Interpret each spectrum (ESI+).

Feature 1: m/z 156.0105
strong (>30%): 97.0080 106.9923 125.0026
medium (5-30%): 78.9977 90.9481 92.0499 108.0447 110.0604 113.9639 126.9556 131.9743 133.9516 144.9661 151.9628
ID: Mass differences fit C3H6 to 113.9639. By mass alone: 92.0499 C6H6N+. Formula: undetermined. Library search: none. It comes off at 2.2 min.

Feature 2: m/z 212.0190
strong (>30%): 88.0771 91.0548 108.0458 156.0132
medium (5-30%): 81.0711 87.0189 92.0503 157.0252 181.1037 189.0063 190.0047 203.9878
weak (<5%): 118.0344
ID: Candidate ion formulas, none certain: C9H10NOS2+ (51% of fragment height). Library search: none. It comes off at 2.6 min.

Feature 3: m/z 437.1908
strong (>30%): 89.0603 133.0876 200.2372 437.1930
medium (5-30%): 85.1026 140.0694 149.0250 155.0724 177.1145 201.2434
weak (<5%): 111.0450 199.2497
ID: By mass alone: 89.0603 C4H9O2+, 85.1026 C6H13+. Formula: undetermined. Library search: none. It comes off at 6.5 min.

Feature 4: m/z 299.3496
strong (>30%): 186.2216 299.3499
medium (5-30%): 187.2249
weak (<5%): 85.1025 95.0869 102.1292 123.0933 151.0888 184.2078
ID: Best ion formula, uncertain: C20H44N+. What was isolated is the M+1 isotope of that ion. Estimated probability 0.73. It comes off at 6.5 min.

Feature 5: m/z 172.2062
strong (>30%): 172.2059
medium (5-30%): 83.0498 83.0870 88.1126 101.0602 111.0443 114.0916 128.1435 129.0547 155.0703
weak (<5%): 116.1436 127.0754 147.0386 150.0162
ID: Best ion formula, uncertain: C11H26N+. This spectrum alone may not be enough to confirm it. It comes off at 6.7 min.

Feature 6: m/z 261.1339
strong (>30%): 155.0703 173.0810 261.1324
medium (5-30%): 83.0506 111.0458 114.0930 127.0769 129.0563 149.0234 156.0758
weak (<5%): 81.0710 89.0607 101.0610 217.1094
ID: Likely magnesium adduct ion: MgC12H19N3O2+. Estimated probability 0.65. It comes off at 7.6 min.

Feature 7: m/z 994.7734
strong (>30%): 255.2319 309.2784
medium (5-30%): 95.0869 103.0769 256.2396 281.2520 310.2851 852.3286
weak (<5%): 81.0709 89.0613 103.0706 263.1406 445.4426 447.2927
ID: By mass alone: 103.0769 C5H11O2+, 95.0869 C7H11+. Formula: undetermined. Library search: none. It comes off at 8.0 min.

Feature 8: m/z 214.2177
strong (>30%): 214.2166 [precursor]
medium (5-30%): 99.0809 [C6H11O+] 116.1436 [C7H18N+] 128.1451 [C8H18N+] 130.1244 [C7H16NO+] 155.0704 198.2245
weak (<5%): 83.0502 [C5H7O+] 83.0868 [C6H11+] 87.0449 111.0453 114.1289 [C7H16N+] 129.0560 151.9422
ID: Ion C13H28NO+, likely [M+H]+ of C13H27NO; structure open. A better scan would help confirm this. Estimated probability 0.76. It comes off at 8.2 min.

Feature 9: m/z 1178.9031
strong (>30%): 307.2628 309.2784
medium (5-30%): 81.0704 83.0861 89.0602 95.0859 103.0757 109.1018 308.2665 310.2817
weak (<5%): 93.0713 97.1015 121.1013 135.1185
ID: By mass alone: 109.1018 C8H13+, 95.0859 C7H11+, 89.0602 C4H9O2+, 83.0861 C6H11+, 81.0704 C6H9+. Formula: undetermined. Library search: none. It comes off at 9.0 min.

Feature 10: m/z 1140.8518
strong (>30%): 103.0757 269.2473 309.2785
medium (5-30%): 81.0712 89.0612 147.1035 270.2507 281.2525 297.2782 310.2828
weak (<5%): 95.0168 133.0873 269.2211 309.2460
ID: By mass alone: 89.0612 C4H9O2+, 81.0712 C6H9+. Formula: undetermined. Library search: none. It comes off at 9.1 min.

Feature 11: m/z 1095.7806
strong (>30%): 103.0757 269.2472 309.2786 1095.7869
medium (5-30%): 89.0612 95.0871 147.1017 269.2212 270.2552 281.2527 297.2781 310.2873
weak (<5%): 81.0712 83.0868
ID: By mass alone: 95.0871 C7H11+, 89.0612 C4H9O2+. Formula: undetermined. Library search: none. It comes off at 9.4 min.

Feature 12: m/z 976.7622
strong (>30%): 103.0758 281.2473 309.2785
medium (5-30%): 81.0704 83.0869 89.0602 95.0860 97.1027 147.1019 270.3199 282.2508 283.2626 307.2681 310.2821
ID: By mass alone: 97.1027 C7H13+, 95.0860 C7H11+, 89.0602 C4H9O2+, 83.0869 C6H11+, 81.0704 C6H9+. Formula: undetermined. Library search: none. It comes off at 9.4 min.

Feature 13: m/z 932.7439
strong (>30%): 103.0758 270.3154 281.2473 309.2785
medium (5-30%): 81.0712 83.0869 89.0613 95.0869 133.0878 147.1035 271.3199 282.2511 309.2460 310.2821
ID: By mass alone: 95.0869 C7H11+, 89.0613 C4H9O2+, 83.0869 C6H11+, 81.0712 C6H9+. Formula: undetermined. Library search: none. It comes off at 9.5 min.

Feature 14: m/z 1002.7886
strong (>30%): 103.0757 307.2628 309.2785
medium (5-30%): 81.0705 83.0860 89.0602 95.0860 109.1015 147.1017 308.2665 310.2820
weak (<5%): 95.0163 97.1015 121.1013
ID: By mass alone: 95.0860 C7H11+, 89.0602 C4H9O2+, 83.0860 C6H11+, 81.0705 C6H9+. Formula: undetermined. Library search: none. It comes off at 9.6 min.

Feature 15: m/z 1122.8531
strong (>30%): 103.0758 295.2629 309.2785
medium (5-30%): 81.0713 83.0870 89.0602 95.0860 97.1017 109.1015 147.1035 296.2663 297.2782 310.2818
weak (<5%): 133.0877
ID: By mass alone: 97.1017 C7H13+, 95.0860 C7H11+, 89.0602 C4H9O2+, 83.0870 C6H11+, 81.0713 C6H9+. Formula: undetermined. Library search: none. It comes off at 9.7 min.

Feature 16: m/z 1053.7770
strong (>30%): 1053.7783 [precursor]
medium (5-30%): 103.0758 [C5H11O2+]
weak (<5%): 89.0609 104.0800 147.1015 [C7H15O3+] 299.0638 [C9H15O11+] 309.2784 310.2880 771.5220 772.5395
ID: Ion C58H110NaO14+, likely [M+Na]+ of C58H110O14; structure open. This ion alone may not settle the call. Estimated probability 0.80. It comes off at 10.6 min.

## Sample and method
Acquired on: Q Exactive
Preparation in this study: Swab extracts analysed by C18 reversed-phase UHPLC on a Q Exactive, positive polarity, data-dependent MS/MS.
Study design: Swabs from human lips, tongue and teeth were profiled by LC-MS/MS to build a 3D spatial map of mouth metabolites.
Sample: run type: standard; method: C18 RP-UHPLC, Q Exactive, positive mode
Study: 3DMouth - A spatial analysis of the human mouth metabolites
Tags: Human, Swab, Mouth, Teeth
Accession: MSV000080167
